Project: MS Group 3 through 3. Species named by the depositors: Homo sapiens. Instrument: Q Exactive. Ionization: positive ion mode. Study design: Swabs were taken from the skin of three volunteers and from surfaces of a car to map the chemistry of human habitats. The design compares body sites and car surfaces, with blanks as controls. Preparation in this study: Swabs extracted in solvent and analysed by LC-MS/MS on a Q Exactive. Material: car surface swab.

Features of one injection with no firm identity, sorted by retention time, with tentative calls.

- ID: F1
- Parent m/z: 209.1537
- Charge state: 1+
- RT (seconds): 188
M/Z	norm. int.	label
81.0705	16	C6H9+
83.0497	14	C5H7O+
93.0703	30	C7H9+
95.0496	19	C6H7O+
95.0860	12	C7H11+
99.0445	49	C5H7O2+
99.0808	29	C6H11O+
105.0338	47	C7H5O+
105.0702	14	C8H9+
106.0416	11	C7H6O+•
107.0858	23	C8H11+
109.0651	29	C7H9O+
109.1015	33	C8H13+
111.0807	16	C7H11O+ loss of C6H10O
119.0857	13	C9H11+ loss of C4H10O2
121.0649	19	C8H9O+ loss of C5H12O
121.1013	18	C9H13+ loss of C4H8O2
123.0806	18	C8H11O+ loss of C5H10O
127.0754	14	C7H11O2+ loss of C6H10
133.1012	31
135.0803	15	C9H11O+ loss of C4H10O
145.1010	12	C11H13+ loss of C2H8O2
147.1169	14	C11H15+ loss of C2H6O2
149.0596	100
149.0960	12	C10H13O+ loss of C3H8O
149.1323	11	C11H17+ loss of C2H4O2
151.1117	24	C10H15O+ loss of C3H6O
153.0909	59	C9H13O2+ loss of C4H8
163.1116	13	C11H15O+ loss of C2H6O
165.1273	34	C11H17O+ loss of C2H4O
167.0702	17
173.1325	12	C13H17+ loss of 2 H2O
177.0546	14
191.1065	14
193.1221	14	C12H17O2+ loss of CH4
209.1533	28	precursor
$$$$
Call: Likely formula C13H20O2 ([M+H]+, ion C13H21O2+).
Chance of each structure for C13H20O2 [M+H]+: CC(=O)C=CC12OC1(C)CCCC2(C)C (0.06) | hydroxy-beta-ionone, CC(=O)C=CC1=C(C)CC(O)CC1(C)C (0.04) | something else (0.90)

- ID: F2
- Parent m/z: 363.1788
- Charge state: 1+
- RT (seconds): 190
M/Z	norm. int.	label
81.0705	23	C6H9+
83.0498	24	C5H7O+
85.0653	29	C5H9O+
93.0704	38	C7H9+
95.0507	35
95.0860	34	C7H11+
97.0653	26	C6H9O+
99.0445	100	C5H7O2+
107.0860	46	C8H11+
109.0652	48	C7H9O+
111.0821	24
114.0917	41
119.0871	26
121.1014	25	C9H13+
123.0808	33	C8H11O+
125.0613	24
125.0964	40	C8H13O+
133.1029	25
135.0805	44	C9H11O+
137.0598	35	C8H9O2+
137.0962	28	C9H13O+
139.0770	24
149.0961	31	C10H13O+
151.0388	39	C8H7O3+
153.0910	27	C9H13O2+
163.0749	25	C10H11O2+
165.0903	50	C10H13O2+
183.1017	34	C10H15O3+
191.1061	25	C12H15O2+
249.1476	29	C15H21O3+
251.1255	30
307.1523	32
331.1965	29
335.1824	41
347.1841	66
349.1999	77
$$$$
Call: Best ion formula, uncertain: C20H27O6+.

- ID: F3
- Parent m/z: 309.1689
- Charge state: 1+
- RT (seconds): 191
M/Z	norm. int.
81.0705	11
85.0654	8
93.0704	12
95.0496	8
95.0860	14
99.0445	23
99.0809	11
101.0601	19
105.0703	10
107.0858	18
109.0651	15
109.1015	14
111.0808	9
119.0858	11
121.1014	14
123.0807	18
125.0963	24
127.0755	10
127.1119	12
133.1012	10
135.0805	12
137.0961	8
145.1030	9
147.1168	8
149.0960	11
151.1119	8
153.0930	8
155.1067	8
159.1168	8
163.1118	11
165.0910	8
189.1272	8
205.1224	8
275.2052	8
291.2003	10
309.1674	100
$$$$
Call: Tentative formulas, best first: C17H25O5+ (score 0.76, explains 96%). If C17H25O5+: fragments: 205.1224 C13H17O2+, 189.1272 C13H17O+, 165.0910 C10H13O2+, 163.1118 C11H15O+, 159.1168 C12H15+, 155.1067 C9H15O2+, 151.1119 C10H15O+, 149.0960 C10H13O+, 147.1168 C11H15+, 137.0961 C9H13O+, 135.0805 C9H11O+, 127.1119 C8H15O+, 127.0755 C7H11O2+, 125.0963 C8H13O+, 123.0807 C8H11O+, 121.1014 C9H13+, 119.0858 C9H11+, 111.0808 C7H11O+, 109.1015 C8H13+, 109.0651 C7H9O+, 107.0858 C8H11+, 105.0703 C8H9+, 101.0601 C5H9O2+, 99.0809 C6H11O+, 99.0445 C5H7O2+, 95.0860 C7H11+, 95.0496 C6H7O+, 93.0704 C7H9+, 85.0654 C5H9O+, 81.0705 C6H9+. Losses from the precursor: C6H10O4 to 163.1118, C6H10O5 to 147.1168.

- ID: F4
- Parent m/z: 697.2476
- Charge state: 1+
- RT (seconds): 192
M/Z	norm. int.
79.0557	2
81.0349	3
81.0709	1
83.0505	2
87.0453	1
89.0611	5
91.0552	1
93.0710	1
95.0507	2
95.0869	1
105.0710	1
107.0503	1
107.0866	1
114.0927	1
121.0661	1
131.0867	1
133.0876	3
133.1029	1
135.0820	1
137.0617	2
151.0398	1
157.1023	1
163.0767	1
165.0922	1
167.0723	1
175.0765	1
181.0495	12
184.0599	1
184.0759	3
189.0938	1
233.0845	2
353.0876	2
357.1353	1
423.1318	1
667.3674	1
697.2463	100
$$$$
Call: Ion formula C34H42NaO14+; adduct and structure open. Another ion of the same compound would help confirm this.

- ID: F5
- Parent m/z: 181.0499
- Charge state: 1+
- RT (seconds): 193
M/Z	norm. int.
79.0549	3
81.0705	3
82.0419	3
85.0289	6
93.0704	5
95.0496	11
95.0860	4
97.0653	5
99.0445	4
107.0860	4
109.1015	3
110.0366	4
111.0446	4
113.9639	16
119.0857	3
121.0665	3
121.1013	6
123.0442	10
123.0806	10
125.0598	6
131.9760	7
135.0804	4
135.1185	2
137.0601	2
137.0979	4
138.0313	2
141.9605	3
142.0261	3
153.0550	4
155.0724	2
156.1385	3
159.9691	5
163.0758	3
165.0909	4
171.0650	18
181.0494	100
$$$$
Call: Ion formula C9H9O4+; adduct and structure open. Possibly formed in the source.

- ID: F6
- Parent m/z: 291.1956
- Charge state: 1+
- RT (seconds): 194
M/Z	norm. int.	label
81.0705	19	C6H9+
93.0703	20	C7H9+
95.0859	25	C7H11+
97.0652	16	C6H9O+
99.0444	77	C5H7O2+
99.0808	15	C6H11O+
101.0612	26
105.0702	23	C8H9+
107.0858	26	C8H11+
109.0651	26	C7H9O+
109.1015	32	C8H13+
114.0915	42
119.0857	36	C9H11+
121.1013	18	C9H13+
123.0805	29	C8H11O+
125.0977	20
127.1118	14	C8H15O+
131.0856	13	C10H11+
133.1012	35
135.0804	53	C9H11O+
137.0961	41	C9H13O+
139.0406	16
141.0928	16
145.1011	37	C11H13+
147.1167	100	C11H15+
149.0959	18	C10H13O+
153.0910	18	C9H13O2+
157.1012	16	C12H13+
163.1116	24	C11H15O+
171.1168	14	C13H15+
173.1348	25
197.1324	20	C15H17+ loss of C3H10O3
215.1433	36	C15H19O+ loss of C3H8O2
255.1742	15	C18H23O+ loss of 2 H2O
273.1893	39
291.1999	25
$$$$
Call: Likely formula C18H26O3 ([M+H]+, ion C18H27O3+).

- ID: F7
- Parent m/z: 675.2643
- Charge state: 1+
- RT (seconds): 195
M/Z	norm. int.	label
125.0599	4
137.0596	12	C8H9O2+
151.0389	100	C8H7O3+
152.0423	10
163.0751	5	C10H11O2+
169.0495	13	C8H9O4+
181.0493	5	C9H9O4+
295.0804	3
313.0910	8	C14H17O8+
$$$$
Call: [M+H]+ of C34H42O14; a weak lead is COc1cc(CC(CO)C(CO)Cc2ccc(OC3OC(COC(=O)c4ccc(O)c(OC)c4)C(O)C(O)C3O)c(OC)c2)ccc1O or something close to it. Likely class: Lignan glycosides.
Chance of each structure for C34H42O14 [M+H]+: COc1cc(CC(CO)C(CO)Cc2ccc(OC3OC(COC(=O)c4ccc(O)c(OC)c4)C(O)C(O)C3O)c(OC)c2)ccc1O (0.41) | something else (0.59)

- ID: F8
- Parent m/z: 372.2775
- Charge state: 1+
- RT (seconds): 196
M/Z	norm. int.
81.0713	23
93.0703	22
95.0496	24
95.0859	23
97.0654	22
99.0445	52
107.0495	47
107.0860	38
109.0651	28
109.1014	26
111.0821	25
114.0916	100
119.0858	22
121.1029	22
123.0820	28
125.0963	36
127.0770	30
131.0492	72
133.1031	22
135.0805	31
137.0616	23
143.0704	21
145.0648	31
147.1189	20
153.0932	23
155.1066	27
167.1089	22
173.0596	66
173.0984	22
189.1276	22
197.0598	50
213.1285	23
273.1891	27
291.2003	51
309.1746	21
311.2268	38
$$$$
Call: Low-mass fragments fit 143.0704 C7H11O3+, 135.0805 C9H11O+, 125.0963 C8H13O+, 119.0858 C9H11+, 114.0916 C6H12NO+, 109.1014 C8H13+, 109.0651 C7H9O+, 107.0860 C8H11+, 107.0495 C7H7O+, 99.0445 C5H7O2+, 97.0654 C6H9O+, 95.0859 C7H11+, 95.0496 C6H7O+, 93.0703 C7H9+.

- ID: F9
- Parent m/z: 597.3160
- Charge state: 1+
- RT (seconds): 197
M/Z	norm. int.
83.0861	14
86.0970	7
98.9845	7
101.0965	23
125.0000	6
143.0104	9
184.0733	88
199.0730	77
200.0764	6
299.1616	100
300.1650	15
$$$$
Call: Possibly a dimer of the ion at 299.1616. Low-mass fragments fit 101.0965 C6H13O+, 86.0970 C5H12N+, 83.0861 C6H11+.

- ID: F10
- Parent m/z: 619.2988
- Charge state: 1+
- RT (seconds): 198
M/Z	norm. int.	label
146.9817	29
203.0442	7
221.0548	10	C6H15NaO5P+
321.1435	100	C12H27NaO6P+
322.1468	16
$$$$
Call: Best ion formula, uncertain: C24H54NaO12P2+.

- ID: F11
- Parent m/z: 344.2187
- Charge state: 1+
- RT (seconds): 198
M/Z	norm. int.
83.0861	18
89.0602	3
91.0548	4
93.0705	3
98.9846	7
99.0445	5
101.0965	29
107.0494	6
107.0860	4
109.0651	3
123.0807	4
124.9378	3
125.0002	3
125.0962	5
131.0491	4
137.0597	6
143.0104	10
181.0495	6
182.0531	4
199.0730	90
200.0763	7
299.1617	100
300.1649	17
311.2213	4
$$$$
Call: Losses from the precursor: C2H7N to 299.1617. Low-mass fragments fit 107.0494 C7H7O+, 101.0965 C6H13O+, 83.0861 C6H11+.

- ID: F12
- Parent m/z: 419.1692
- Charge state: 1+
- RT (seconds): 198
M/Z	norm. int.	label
89.0603	4	C4H9O2+
107.0495	10	C7H7O+
125.0964	5	C8H13O+
131.0854	4
139.0755	4	C8H11O2+
145.0649	7	C10H9O+
159.0805	6	C11H11O+
167.0703	55	C9H11O3+
168.0737	7
173.0597	20	C11H9O2+
181.0495	6	C9H9O4+
187.0755	7	C12H11O2+
190.0624	4
205.0858	30	C12H13O3+
206.0898	5
217.0859	25	C13H13O3+
218.0893	5
235.0950	4
247.0964	13	C14H15O4+
263.1064	5
269.0805	6	C16H13O4+
271.0959	4
291.1002	6
315.0860	62	C17H15O6+
316.0895	14
323.1273	6	C20H19O4+ loss of C2H8O4
330.1096	100	C18H18O6+•
331.1135	28
339.1221	5	C20H19O5+ loss of C2H8O3
343.1174	9	C19H19O6+ loss of C3H8O2
351.1224	10	C21H19O5+ loss of CH8O3
352.1277	5
369.1315	5
383.1491	17	C22H23O6+ loss of 2 H2O
384.1515	5
401.1592	5	C22H25O7+ loss of H2O
$$$$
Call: Likely syringaresinol, COc1cc(C2OCC3C(c4cc(OC)c(O)c(OC)c4)OCC23)cc(OC)c1O or a close isomer (C22H26O8, [M+H]+).
Chance of each structure for C22H26O8 [M+H]+: syringaresinol, COc1cc(C2OCC3C(c4cc(OC)c(O)c(OC)c4)OCC23)cc(OC)c1O (0.33) | something else (0.67)

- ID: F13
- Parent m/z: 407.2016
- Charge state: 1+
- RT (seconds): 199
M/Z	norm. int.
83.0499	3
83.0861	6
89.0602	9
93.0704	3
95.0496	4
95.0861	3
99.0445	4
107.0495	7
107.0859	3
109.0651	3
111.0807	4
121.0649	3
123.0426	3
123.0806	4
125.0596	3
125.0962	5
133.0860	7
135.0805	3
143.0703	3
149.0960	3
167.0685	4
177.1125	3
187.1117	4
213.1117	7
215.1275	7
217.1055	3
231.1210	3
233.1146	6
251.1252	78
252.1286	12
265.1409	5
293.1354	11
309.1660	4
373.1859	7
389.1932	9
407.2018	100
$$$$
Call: Tentative formulas, best first: C17H31N2O9+ (score 0.66, explains 81%). The first would be C17H30N2O9 as [M+H]+. If C17H31N2O9+: assigned ions: 389.1932 C17H29N2O8+, 309.1660 C12H25N2O7+, 293.1354 C11H21N2O7+, 265.1409 C10H21N2O6+, 251.1252 C9H19N2O6+, 215.1275 C11H19O4+, 213.1117 C11H17O4+, 187.1117 C13H15O+, 143.0703 C7H11O3+, 125.0962 C8H13O+, 123.0806 C8H11O+, 111.0807 C7H11O+, 109.0651 C7H9O+, 107.0859 C8H11+, 107.0495 C7H7O+, 99.0445 C5H7O2+, 95.0496 C6H7O+, 89.0602 C4H9O2+, 83.0861 C6H11+.

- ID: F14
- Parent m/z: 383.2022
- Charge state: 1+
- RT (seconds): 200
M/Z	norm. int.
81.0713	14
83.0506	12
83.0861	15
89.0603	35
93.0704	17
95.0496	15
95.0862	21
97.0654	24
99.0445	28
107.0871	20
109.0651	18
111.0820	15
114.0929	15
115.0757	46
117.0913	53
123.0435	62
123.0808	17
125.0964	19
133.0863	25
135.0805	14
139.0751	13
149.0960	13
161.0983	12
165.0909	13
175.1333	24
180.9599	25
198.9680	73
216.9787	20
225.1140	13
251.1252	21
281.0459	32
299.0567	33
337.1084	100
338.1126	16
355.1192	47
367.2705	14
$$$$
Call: Low-mass fragments fit 135.0805 C9H11O+, 125.0964 C8H13O+, 123.0808 C8H11O+, 117.0913 C6H13O2+, 115.0757 C6H11O2+, 109.0651 C7H9O+, 99.0445 C5H7O2+, 97.0654 C6H9O+, 95.0862 C7H11+, 95.0496 C6H7O+, 93.0704 C7H9+, 89.0603 C4H9O2+, 83.0861 C6H11+. Often a marker: 89.0603 (polyethylene glycol unit); isomers are possible.

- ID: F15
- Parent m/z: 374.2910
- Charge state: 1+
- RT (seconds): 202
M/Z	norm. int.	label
85.0654	13	C5H9O+
93.0703	9	C7H9+
95.0859	9	C7H11+
99.0445	19	C5H7O2+
99.0819	7
105.0702	13	C8H9+
107.0859	23	C8H11+
109.0650	10	C7H9O+
109.1016	14	C8H13+
119.0873	9
121.1014	7	C9H13+
123.0807	17	C8H11O+
125.0963	35	C8H13O+
127.0755	8	C7H11O2+
127.1119	28	C8H15O+
133.1012	11
147.1168	9	C11H15+
149.0981	10
151.1118	11	C10H15O+
155.1066	32	C9H15O2+
165.1297	10
169.1223	16	C10H17O2+
175.1481	18	C13H19+
181.1226	7	C11H17O2+
189.1302	16
193.1588	45	C13H21O+
194.1620	7
211.1692	84	C13H23O2+
212.1760	14
257.1899	9	C18H25O+
275.2005	29	C18H27O2+ loss of C2H13NO3
276.2089	7
293.2108	75	C18H29O3+ loss of C2H11NO2
294.2144	17
311.2213	100	C18H31O4+ loss of C2H9NO
312.2247	26
$$$$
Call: Best ion formula, uncertain: C20H40NO5+. This spectrum alone may not be enough to confirm it.

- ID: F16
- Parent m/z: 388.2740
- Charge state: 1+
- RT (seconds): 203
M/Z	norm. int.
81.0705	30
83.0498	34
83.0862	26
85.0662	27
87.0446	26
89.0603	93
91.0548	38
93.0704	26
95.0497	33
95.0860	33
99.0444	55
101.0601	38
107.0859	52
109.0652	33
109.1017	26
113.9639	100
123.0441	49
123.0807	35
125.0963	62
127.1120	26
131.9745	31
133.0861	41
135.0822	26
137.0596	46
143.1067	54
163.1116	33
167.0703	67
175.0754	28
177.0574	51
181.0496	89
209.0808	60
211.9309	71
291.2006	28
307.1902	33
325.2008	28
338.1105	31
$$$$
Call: Low-mass fragments fit 143.1067 C8H15O2+, 127.1120 C8H15O+, 125.0963 C8H13O+, 123.0807 C8H11O+, 123.0441 C7H7O2+, 109.1017 C8H13+, 109.0652 C7H9O+, 107.0859 C8H11+, 101.0601 C5H9O2+, 99.0444 C5H7O2+, 95.0860 C7H11+, 95.0497 C6H7O+, 93.0704 C7H9+, 91.0548 C7H7+, 89.0603 C4H9O2+, 87.0446 C4H7O2+, 83.0862 C6H11+, 83.0498 C5H7O+, 81.0705 C6H9+. Often a marker: 91.0548 (benzyl or tropylium), 89.0603 (polyethylene glycol unit); isomers are possible.
